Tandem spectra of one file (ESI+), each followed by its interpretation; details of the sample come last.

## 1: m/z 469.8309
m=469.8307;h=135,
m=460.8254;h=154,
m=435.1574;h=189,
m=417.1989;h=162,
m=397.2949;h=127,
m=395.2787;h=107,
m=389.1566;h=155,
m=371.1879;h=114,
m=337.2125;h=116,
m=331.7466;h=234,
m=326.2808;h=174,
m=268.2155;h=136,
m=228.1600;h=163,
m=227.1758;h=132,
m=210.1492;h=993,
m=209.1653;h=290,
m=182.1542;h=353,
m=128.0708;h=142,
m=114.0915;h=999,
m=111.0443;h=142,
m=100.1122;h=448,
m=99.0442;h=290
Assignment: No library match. No formula scored well. Fragments with one fitting formula: 128.0708 C6H10NO2+, 114.0915 C6H12NO+, 111.0443 C6H7O2+, 100.1122 C6H14N+, 99.0442 C5H7O2+. Retention 362 s.

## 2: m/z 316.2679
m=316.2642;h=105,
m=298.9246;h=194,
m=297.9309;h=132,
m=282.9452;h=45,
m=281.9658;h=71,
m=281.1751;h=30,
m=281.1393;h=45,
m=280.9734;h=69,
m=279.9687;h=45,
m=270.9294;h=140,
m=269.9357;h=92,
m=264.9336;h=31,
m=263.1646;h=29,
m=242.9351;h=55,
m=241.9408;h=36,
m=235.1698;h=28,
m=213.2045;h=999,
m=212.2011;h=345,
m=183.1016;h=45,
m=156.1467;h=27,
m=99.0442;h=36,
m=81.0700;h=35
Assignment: Best ion formula, uncertain: C17H35N2O3+. The selected precursor is its M+1 isotope peak. Retention 439 s.

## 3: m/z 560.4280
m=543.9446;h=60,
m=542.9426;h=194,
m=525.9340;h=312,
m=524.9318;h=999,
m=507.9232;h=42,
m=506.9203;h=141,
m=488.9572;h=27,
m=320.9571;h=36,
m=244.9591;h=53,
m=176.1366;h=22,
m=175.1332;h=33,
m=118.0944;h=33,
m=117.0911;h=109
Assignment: Best ion formula, uncertain: C27H60NO10+. The selected precursor is its M+2 isotope peak. Retention 515 s.

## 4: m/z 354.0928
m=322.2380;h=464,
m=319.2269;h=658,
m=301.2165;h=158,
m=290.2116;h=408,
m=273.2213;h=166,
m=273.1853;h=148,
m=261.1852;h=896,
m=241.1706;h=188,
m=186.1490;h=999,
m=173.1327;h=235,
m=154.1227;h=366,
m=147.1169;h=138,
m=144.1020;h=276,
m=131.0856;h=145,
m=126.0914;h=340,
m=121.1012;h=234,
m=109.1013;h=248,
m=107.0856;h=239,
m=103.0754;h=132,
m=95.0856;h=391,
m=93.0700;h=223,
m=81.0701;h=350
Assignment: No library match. No formula scored well. Fragments with one fitting formula: 147.1169 C11H15+, 144.1020 C7H14NO2+, 131.0856 C10H11+, 126.0914 C7H12NO+, 121.1012 C9H13+, 109.1013 C8H13+, 107.0856 C8H11+, 103.0754 C5H11O2+, 95.0856 C7H11+, 93.0700 C7H9+, 81.0701 C6H9+. Retention 598 s.

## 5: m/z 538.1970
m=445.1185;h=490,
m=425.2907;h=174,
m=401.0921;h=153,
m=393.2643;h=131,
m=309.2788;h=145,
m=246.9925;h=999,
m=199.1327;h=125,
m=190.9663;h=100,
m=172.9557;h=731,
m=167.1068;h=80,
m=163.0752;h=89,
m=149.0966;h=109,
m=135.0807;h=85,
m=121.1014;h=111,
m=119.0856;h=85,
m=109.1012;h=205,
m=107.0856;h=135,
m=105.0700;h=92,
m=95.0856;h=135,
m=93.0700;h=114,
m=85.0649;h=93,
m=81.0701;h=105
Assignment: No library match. Candidate ion formulas, none certain: C22H38NO10P2+, score 0.24. Fragments with one fitting formula: 149.0966 C10H13O+, 135.0807 C9H11O+, 121.1014 C9H13+, 119.0856 C9H11+, 109.1012 C8H13+, 107.0856 C8H11+, 105.0700 C8H9+, 95.0856 C7H11+, 93.0700 C7H9+, 85.0649 C5H9O+, 81.0701 C6H9+. Retention 644 s.

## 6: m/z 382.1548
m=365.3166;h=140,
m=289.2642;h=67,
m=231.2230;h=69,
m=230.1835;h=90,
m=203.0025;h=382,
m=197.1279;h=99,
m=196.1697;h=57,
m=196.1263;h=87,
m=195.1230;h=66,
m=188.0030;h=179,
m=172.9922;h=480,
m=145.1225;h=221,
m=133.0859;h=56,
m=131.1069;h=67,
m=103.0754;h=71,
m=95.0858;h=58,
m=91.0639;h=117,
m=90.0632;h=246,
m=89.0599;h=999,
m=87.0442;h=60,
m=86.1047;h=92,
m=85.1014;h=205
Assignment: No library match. No formula scored well. Fragments with one fitting formula: 145.1225 C8H17O2+, 133.0859 C6H13O3+, 131.1069 C7H15O2+, 103.0754 C5H11O2+, 95.0858 C7H11+, 89.0599 C4H9O2+, 87.0442 C4H7O2+, 85.1014 C6H13+. Retention 655 s.

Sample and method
Source given for the study: environmental samples
Instrument: Q Exactive
Study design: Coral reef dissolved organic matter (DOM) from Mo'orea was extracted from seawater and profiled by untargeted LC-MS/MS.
Material: seawater DOM (PPL extract)
Method: Q Exactive LC-MS/MS, PPL extract
Setting: coral reef, Mo'orea
Title: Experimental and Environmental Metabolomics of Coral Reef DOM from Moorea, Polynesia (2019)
